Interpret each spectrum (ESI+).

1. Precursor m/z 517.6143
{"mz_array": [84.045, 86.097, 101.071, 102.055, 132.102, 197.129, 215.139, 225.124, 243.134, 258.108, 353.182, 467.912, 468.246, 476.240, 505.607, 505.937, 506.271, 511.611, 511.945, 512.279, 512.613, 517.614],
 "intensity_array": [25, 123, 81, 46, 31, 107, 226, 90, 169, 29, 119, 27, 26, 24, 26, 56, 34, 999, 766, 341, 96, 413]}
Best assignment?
Likely inorganic or metal-containing ion. Estimated probability 0.80. Collision energy 20.

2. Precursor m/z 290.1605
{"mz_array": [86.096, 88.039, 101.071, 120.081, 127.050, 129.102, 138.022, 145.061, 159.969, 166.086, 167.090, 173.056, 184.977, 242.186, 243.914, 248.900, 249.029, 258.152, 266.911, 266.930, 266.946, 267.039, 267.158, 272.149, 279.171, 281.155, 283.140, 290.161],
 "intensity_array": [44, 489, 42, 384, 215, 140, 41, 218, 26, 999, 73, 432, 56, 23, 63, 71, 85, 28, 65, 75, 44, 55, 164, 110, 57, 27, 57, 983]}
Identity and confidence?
Best ion formula, uncertain: C14H20N5O2+. Estimated probability 0.56. Collision energy 10.
Peak assignments: m/z 86.096 C5H12N+; m/z 88.039 C3H6NO2+; m/z 101.071 C4H9N2O+ (C10H11N3O lost); m/z 120.081 C8H10N+ (C6H10N4O2 lost); m/z 127.050 C5H7N2O2+ (C9H13N3 lost); m/z 129.102 C6H13N2O+ (C8H7N3O lost); m/z 166.086 C9H12NO2+ (C5H8N4 lost); m/z 290.161 precursor

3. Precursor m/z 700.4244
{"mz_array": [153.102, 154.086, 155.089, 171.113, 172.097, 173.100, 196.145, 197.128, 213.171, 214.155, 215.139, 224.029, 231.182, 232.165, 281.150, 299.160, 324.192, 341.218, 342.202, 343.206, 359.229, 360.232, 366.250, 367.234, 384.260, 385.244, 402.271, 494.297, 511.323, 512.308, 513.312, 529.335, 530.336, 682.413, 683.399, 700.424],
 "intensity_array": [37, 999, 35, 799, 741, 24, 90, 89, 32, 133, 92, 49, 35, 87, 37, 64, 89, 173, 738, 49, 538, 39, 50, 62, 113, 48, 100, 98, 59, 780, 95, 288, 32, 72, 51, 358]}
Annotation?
Best ion formula, uncertain: C32H58N7O10+. Estimated probability 0.53. Collision energy 30.
Peak assignments: m/z 154.086 C8H12NO2+; m/z 171.113 C8H15N2O2+; m/z 172.097 C8H14NO3+; m/z 196.145 C10H18N3O+; m/z 197.128 C10H17N2O2+; m/z 214.155 C10H20N3O2+; m/z 215.139 C10H19N2O3+; m/z 232.165 C10H22N3O3+; m/z 299.160 C14H23N2O5+; m/z 324.192 C16H26N3O4+; m/z 341.218 C16H29N4O4+; m/z 342.202 C16H28N3O5+; m/z 359.229 C16H31N4O5+; m/z 366.250 C18H32N5O3+; m/z 367.234 C18H31N4O4+; m/z 384.260 C18H34N5O4+; m/z 402.271 C18H36N5O5+; m/z 512.308 C24H42N5O7+ (C8H16N2O3 lost); m/z 529.335 C24H45N6O7+ (C8H13NO3 lost); m/z 682.413 C32H56N7O9+ (H2O lost); m/z 683.399 C32H55N6O10+ (NH3 lost); m/z 700.424 precursor

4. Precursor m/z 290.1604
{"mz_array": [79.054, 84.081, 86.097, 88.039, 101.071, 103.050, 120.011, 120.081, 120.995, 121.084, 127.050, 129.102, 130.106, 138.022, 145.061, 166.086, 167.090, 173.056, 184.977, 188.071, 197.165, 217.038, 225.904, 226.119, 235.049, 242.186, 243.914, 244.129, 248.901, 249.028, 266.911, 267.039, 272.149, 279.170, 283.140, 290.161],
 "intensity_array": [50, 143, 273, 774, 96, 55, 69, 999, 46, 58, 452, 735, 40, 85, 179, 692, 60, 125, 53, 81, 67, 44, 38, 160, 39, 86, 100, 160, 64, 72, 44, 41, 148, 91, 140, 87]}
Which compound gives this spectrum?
Best ion formula, uncertain: C14H20N5O2+. Estimated probability 0.56. Collision energy 20.
Peak assignments: m/z 79.054 C6H7+; m/z 84.081 C5H10N+; m/z 86.097 C5H12N+; m/z 88.039 C3H6NO2+; m/z 101.071 C4H9N2O+ (C10H11N3O lost); m/z 103.050 C3H7N2O2+ (C11H13N3 lost); m/z 120.081 C8H10N+ (C6H10N4O2 lost); m/z 127.050 C5H7N2O2+ (C9H13N3 lost); m/z 129.102 C6H13N2O+ (C8H7N3O lost); m/z 166.086 C9H12NO2+ (C5H8N4 lost); m/z 188.071 C11H10NO2+ (C3H10N4 lost); m/z 290.161 precursor

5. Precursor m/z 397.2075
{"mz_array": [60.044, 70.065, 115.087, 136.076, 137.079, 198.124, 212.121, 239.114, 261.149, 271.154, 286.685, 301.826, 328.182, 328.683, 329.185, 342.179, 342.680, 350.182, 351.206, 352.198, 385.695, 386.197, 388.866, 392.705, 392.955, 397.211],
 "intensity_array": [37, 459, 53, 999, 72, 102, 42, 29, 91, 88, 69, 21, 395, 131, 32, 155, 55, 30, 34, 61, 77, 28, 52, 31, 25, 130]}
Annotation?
Best ion formula, uncertain: C18H29N4O6+. A better scan would help confirm this. Estimated probability 0.71. Collision energy 10.
Peak assignments: m/z 70.065 C4H8N+; m/z 115.087 C5H11N2O+; m/z 136.076 C8H10NO+; m/z 198.124 C9H16N3O2+ (C9H13NO4 lost); m/z 261.149 C16H21O3+ (C2H8N4O3 lost); m/z 271.154 C14H23O5+ (C4H6N4O lost); m/z 342.179 C16H26N2O6+•; m/z 397.211 precursor

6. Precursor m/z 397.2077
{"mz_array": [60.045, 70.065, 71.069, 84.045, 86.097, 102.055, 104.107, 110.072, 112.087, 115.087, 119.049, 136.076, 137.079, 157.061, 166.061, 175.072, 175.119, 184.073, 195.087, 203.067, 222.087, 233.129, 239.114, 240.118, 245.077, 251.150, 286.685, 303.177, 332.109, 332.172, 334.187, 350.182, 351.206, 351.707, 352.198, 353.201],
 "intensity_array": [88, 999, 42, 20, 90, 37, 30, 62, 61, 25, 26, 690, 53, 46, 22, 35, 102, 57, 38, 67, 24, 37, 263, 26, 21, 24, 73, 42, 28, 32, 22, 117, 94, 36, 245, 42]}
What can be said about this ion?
Best ion formula, uncertain: C18H29N4O6+. Estimated probability 0.72. Collision energy 30.
Peak assignments: m/z 60.045 C2H6NO+; m/z 70.065 C4H8N+; m/z 86.097 C5H12N+; m/z 110.072 C5H8N3+; m/z 112.087 C5H10N3+; m/z 136.076 C8H10NO+; m/z 157.061 C6H9N2O3+; m/z 175.119 C6H15N4O2+; m/z 203.067 C7H11N2O5+ (C11H18N2O lost); m/z 239.114 C10H15N4O3+ (C8H14O3 lost)

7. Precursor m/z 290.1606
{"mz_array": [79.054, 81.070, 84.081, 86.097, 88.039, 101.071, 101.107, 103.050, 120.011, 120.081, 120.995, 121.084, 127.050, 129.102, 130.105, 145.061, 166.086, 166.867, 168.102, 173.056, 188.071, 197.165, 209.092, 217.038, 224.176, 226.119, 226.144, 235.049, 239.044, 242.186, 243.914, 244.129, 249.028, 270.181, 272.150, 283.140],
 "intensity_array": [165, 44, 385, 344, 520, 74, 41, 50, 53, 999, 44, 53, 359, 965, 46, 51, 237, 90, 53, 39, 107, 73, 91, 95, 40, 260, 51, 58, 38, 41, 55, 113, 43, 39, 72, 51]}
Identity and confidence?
Best ion formula, uncertain: C14H20N5O2+. Estimated probability 0.56. Collision energy 30.
Peak assignments: m/z 79.054 C6H7+; m/z 81.070 C6H9+; m/z 84.081 C5H10N+; m/z 86.097 C5H12N+; m/z 88.039 C3H6NO2+; m/z 101.071 C4H9N2O+ (C10H11N3O lost); m/z 101.107 C5H13N2+ (C9H7N3O2 lost); m/z 103.050 C3H7N2O2+ (C11H13N3 lost); m/z 120.081 C8H10N+ (C6H10N4O2 lost); m/z 127.050 C5H7N2O2+ (C9H13N3 lost); m/z 129.102 C6H13N2O+ (C8H7N3O lost); m/z 166.086 C9H12NO2+ (C5H8N4 lost); m/z 168.102 C9H14NO2+ (C5H6N4 lost); m/z 188.071 C11H10NO2+ (C3H10N4 lost)

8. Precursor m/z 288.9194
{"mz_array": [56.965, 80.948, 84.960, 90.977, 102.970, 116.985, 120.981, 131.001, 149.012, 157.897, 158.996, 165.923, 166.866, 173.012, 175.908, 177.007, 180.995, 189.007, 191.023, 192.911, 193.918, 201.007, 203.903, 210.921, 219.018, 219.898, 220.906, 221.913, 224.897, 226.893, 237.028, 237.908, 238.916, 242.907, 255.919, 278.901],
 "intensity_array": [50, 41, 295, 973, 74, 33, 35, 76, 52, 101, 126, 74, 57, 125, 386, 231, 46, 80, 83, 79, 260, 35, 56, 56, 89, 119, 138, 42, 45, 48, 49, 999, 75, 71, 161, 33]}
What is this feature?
Likely inorganic or metal-containing ion. Estimated probability 0.80. Collision energy 30.

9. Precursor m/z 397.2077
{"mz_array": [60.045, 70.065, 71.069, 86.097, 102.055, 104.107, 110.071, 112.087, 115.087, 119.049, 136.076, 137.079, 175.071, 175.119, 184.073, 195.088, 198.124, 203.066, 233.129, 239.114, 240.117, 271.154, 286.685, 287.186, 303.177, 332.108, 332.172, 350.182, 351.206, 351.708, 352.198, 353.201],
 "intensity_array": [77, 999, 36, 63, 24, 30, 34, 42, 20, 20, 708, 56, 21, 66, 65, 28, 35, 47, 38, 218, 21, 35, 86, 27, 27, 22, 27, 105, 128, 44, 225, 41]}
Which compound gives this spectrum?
Best ion formula, uncertain: C18H29N4O6+. Estimated probability 0.72. Collision energy 25.
Peak assignments: m/z 60.045 C2H6NO+; m/z 70.065 C4H8N+; m/z 86.097 C5H12N+; m/z 112.087 C5H10N3+; m/z 136.076 C8H10NO+; m/z 175.119 C6H15N4O2+; m/z 203.066 C7H11N2O5+ (C11H18N2O lost); m/z 239.114 C10H15N4O3+ (C8H14O3 lost)

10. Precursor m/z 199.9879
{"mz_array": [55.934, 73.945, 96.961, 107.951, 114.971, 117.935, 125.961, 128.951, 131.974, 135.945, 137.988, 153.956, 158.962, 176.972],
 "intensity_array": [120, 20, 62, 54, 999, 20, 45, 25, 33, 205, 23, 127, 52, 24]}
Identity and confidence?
Likely inorganic or metal-containing ion. Estimated probability 0.80. Collision energy 25.

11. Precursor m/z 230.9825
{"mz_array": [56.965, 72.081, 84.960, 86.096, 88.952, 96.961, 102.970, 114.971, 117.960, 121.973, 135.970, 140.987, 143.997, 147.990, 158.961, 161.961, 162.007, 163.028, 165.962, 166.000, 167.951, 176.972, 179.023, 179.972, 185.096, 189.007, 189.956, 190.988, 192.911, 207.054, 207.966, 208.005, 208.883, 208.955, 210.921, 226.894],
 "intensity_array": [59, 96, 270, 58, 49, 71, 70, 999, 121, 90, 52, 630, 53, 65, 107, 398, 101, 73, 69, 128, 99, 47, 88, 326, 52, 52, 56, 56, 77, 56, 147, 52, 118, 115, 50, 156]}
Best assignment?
Likely inorganic or metal-containing ion. Estimated probability 0.80. Collision energy 20.

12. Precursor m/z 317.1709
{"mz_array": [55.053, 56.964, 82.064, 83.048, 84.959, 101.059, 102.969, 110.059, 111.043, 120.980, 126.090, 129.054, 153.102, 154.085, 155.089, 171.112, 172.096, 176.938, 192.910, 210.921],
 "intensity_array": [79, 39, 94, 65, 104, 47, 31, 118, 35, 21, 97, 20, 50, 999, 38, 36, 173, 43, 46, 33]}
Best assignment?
Best ion formula, uncertain: C14H25N2O6+. Estimated probability 0.57. Collision energy 50.
Peak assignments: m/z 110.059 C6H8NO+; m/z 126.090 C7H12NO+ (C7H13NO5 lost); m/z 153.102 C8H13N2O+ (C6H12O5 lost); m/z 154.085 C8H12NO2+ (C6H13NO4 lost); m/z 172.096 C8H14NO3+ (C6H11NO3 lost)
Possible structures for C14H24N2O6 [M+H]+ (probability): CC(=O)OCCNC(=O)CCCCC(=O)NCCOC(C)=O, p=0.29; O=C(O)CCCCC(=O)NCCNC(=O)CCCCC(=O)O, p=0.05; not listed, p=0.66

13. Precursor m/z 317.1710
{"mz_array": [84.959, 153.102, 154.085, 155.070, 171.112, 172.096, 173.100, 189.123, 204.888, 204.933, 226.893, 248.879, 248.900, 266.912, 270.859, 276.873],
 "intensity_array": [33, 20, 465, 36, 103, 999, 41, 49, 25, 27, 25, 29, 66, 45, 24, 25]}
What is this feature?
C14H25N2O6+; most likely C14H24N2O6 as [M+H]+. No structure assigned. Estimated probability 0.73. Collision energy 30.
Peak assignments: m/z 154.085 C8H12NO2+ (C6H13NO4 lost); m/z 171.112 C8H15N2O2+ (C6H10O4 lost); m/z 172.096 C8H14NO3+ (C6H11NO3 lost); m/z 189.123 C8H17N2O3+ (C6H8O3 lost)
Possible structures for C14H24N2O6 [M+H]+ (probability): O=C(O)CCCCC(=O)NCCNC(=O)CCCCC(=O)O, p=0.35; not listed, p=0.65

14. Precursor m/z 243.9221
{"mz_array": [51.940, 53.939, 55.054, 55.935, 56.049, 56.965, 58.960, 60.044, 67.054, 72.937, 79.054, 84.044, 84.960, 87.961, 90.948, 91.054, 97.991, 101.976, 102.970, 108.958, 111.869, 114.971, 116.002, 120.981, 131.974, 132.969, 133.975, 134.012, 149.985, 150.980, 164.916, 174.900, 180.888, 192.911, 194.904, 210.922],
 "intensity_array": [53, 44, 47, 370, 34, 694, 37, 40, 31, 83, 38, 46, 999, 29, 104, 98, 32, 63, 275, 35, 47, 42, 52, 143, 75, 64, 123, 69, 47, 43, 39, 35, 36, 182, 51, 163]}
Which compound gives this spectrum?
Likely inorganic or metal-containing ion. Estimated probability 0.80. Collision energy 50.

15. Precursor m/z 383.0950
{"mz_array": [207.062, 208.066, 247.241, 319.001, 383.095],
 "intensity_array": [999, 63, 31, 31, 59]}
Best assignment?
C15H20NaO10+; most likely C15H20O10 as [M+Na]+. No structure assigned. Likely class: Organooxygen compounds. Estimated probability 0.83. Collision energy 25.
Peak assignments: m/z 207.062 C9H12NaO4+ (C6H8O6 lost); m/z 383.095 precursor

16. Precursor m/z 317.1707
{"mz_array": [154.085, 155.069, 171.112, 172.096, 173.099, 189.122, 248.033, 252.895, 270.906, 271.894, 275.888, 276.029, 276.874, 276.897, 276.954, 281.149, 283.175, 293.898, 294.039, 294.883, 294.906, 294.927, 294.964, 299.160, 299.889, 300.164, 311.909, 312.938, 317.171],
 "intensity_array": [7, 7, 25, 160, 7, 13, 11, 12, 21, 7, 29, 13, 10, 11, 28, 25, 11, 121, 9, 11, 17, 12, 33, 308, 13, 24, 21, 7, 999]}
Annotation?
Best ion formula, uncertain: C14H25N2O6+. Estimated probability 0.57. Collision energy 10.
Peak assignments: m/z 171.112 C8H15N2O2+ (C6H10O4 lost); m/z 172.096 C8H14NO3+ (C6H11NO3 lost); m/z 189.122 C8H17N2O3+ (C6H8O3 lost); m/z 281.149 C14H21N2O4+ (2 H2O lost); m/z 299.160 C14H23N2O5+ (H2O lost); m/z 317.171 precursor

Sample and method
Study organism: Homo sapiens
Dataset: Recurrent unidentified spectra of human plasma (consensus spectra)
